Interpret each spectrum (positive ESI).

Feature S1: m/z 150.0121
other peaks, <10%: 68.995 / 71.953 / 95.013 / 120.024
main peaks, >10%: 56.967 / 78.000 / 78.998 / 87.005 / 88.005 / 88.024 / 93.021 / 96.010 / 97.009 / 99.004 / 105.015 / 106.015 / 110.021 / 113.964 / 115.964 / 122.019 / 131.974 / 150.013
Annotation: Losses from the precursor: CO to 122.019. No formula scored well. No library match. Observed at 6.5 min.

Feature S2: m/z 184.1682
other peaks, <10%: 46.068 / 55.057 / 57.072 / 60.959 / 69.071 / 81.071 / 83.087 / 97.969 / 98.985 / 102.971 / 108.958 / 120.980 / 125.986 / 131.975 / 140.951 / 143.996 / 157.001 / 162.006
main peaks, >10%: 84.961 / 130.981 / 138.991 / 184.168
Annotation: Ion formula probably C11H22NO+. Much of the strong signal is not assigned to this ion. Observed at 6.7 min.

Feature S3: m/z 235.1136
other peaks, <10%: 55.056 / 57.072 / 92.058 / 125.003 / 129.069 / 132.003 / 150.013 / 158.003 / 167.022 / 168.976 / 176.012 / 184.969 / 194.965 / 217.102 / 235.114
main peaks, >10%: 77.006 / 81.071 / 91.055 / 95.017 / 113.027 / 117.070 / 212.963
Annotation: Ion formula probably C14H19OS+. Observed at 6.8 min.
Assigned peaks: 235.114: C14H19OS+ precursor; 129.069: C10H9+; 117.070: C9H9+; 91.055: C7H7+; 81.071: C6H9+; 77.006: C2H5OS+

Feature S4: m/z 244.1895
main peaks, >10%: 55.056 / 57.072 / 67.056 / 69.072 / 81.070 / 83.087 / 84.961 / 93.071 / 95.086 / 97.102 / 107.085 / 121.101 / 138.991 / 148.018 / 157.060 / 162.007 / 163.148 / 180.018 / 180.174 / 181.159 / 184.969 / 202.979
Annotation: Ion C13H26NO3+, likely [M+H]+ of C13H25NO3; structure open. Much of the strong signal is not assigned to this ion. Observed at 6.9 min.

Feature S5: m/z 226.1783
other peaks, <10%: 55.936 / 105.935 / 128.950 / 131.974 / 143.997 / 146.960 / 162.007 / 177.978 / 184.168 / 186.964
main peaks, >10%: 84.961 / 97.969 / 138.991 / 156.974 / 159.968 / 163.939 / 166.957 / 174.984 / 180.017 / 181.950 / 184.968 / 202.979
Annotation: Ion formula probably C13H24NO2+. Another ion of the same compound would help confirm this. Much of the strong signal is not assigned to this ion. Observed at 6.9 min.

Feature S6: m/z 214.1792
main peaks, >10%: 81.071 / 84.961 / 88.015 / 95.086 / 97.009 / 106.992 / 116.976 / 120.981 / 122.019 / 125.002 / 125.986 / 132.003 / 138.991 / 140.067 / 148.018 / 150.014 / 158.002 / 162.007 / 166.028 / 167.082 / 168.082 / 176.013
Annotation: Fragments with one fitting formula: 95.086 C7H11+. No formula scored well. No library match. Observed at 6.9 min.

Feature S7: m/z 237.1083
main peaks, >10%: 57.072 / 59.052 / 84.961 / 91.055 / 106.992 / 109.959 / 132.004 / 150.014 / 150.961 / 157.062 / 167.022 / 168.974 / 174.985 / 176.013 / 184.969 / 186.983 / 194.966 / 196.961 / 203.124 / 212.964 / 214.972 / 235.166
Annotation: Fragments with one fitting formula: 91.055 C7H7+. No formula scored well. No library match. Observed at 7.0 min.

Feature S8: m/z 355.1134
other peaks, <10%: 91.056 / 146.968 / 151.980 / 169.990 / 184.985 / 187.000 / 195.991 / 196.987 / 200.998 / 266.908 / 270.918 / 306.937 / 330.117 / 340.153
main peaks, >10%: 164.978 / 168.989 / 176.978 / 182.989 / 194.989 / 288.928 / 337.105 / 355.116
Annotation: Ion C18H20NaO6+, likely [M+Na]+ of C18H20O6; structure open. Observed at 7.1 min.
Assigned peaks: 355.116: C18H20NaO6+ precursor; 337.105: C18H18NaO5+ (loss of H2O); 194.989: C6H4NaO6+; 182.989: C5H4NaO6+

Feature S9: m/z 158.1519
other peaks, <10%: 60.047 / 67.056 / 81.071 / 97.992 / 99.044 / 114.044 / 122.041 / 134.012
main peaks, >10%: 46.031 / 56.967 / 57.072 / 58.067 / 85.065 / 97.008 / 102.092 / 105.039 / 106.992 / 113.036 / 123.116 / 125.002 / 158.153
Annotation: Ion formula probably C9H20NO+. This scan alone may not settle the call. Much of the strong signal is not assigned to this ion. Observed at 7.2 min.

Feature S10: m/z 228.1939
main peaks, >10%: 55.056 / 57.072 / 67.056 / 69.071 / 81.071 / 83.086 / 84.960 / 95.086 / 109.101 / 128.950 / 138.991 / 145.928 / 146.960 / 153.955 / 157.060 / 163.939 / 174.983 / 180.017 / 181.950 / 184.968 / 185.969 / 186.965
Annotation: Composition C13H26NO2+; not identified further. Much of the strong signal is not assigned to this ion. Observed at 7.3 min.

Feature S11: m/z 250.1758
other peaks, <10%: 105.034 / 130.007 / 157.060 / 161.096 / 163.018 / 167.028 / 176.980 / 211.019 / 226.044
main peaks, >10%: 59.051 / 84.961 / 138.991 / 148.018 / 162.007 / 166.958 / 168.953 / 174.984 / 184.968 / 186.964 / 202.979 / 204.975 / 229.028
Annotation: Composition C13H25NNaO2+; not identified further. Another ion of the same compound would help confirm this. Much of the strong signal is not assigned to this ion. Observed at 7.4 min.

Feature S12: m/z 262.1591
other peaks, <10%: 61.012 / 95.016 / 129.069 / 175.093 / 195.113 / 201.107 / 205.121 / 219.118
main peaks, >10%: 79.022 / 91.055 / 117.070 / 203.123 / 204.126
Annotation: Fragments with one fitting formula: 117.070 C9H9+, 91.055 C7H7+. No formula scored well. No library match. Observed at 7.5 min.

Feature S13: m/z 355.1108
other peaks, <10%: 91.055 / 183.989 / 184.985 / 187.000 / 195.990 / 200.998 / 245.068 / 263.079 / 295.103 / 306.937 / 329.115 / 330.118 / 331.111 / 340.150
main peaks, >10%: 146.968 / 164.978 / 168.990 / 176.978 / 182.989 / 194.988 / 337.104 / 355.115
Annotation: Losses from the precursor: H2O to 337.104. Fragments with one fitting formula: 91.055 C7H7+. No formula scored well. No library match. Observed at 7.5 min.

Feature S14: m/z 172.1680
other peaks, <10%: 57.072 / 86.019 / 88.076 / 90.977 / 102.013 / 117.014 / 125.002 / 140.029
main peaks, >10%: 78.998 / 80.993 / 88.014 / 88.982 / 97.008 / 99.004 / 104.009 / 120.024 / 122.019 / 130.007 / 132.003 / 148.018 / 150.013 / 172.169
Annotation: Ion formula probably C10H22NO+. Much of the strong signal is not assigned to this ion. Observed at 7.6 min.

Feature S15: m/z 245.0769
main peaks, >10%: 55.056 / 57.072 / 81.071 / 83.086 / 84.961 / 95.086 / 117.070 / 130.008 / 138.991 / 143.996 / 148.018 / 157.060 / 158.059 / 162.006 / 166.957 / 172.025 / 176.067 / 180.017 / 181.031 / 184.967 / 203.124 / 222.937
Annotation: Ion formula probably C12H14NaO4+. Much of the strong signal is not assigned to this ion. Observed at 7.7 min.

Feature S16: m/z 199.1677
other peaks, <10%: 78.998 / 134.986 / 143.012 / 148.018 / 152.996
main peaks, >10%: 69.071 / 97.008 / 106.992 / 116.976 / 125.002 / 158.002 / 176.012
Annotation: Ion C12H23O2+, likely [M+H]+ of C12H22O2; structure open. Much of the strong signal is not assigned to this ion. Observed at 7.9 min.

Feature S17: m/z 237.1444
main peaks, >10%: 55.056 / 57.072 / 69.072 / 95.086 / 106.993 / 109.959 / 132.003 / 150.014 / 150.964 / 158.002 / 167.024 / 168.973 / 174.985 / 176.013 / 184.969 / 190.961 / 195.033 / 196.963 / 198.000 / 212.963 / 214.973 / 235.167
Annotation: Fragments with one fitting formula: 95.086 C7H11+. No formula scored well. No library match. Observed at 8.1 min.

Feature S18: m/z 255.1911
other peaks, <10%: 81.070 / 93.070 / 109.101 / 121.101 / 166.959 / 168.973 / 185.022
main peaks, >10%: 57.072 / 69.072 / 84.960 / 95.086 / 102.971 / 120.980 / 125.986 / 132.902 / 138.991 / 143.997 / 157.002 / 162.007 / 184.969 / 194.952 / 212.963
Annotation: Fragments with one fitting formula: 95.086 C7H11+, 93.070 C7H9+, 81.070 C6H9+. No formula scored well. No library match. Observed at 8.2 min.

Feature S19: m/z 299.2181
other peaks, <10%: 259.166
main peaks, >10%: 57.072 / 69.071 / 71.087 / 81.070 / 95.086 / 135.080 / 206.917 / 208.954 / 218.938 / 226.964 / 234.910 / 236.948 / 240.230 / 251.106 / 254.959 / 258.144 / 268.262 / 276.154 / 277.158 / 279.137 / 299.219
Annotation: Fragments with one fitting formula: 95.086 C7H11+, 81.070 C6H9+, 69.071 C5H9+. No formula scored well. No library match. Observed at 8.3 min.

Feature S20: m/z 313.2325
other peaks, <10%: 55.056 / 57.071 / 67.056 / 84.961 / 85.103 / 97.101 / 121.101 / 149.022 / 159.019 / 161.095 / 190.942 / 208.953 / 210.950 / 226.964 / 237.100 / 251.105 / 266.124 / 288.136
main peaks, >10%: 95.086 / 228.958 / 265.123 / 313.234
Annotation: Fragments with one fitting formula: 97.101 C7H13+, 95.086 C7H11+. No formula scored well. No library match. Observed at 8.3 min.

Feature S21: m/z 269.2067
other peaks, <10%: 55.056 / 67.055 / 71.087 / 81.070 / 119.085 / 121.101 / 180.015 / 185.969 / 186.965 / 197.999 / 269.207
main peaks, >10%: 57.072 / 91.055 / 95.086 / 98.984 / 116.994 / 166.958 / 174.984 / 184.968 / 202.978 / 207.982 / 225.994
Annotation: Fragments with one fitting formula: 95.086 C7H11+, 81.070 C6H9+, 71.087 C5H11+. No formula scored well. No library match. Observed at 8.4 min.

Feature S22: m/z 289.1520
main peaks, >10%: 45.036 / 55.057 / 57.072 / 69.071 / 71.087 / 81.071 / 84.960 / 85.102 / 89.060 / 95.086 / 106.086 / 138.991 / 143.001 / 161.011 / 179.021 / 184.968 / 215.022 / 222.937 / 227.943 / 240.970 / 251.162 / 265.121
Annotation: Composition C12H27NaO4P+; not identified further. Another ion of the same compound would help confirm this. Much of the strong signal is not assigned to this ion. Observed at 8.4 min.

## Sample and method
Organism or sample type: Taonia atomaria
Mass spectrometer: LCMS-qTOF
Preparation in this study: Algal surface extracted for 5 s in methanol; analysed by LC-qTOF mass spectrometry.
Material: algal surface extract
Extract: methanol, 5 s surface dip
Data set: Taonia atomaria EMPREINTES project
MassIVE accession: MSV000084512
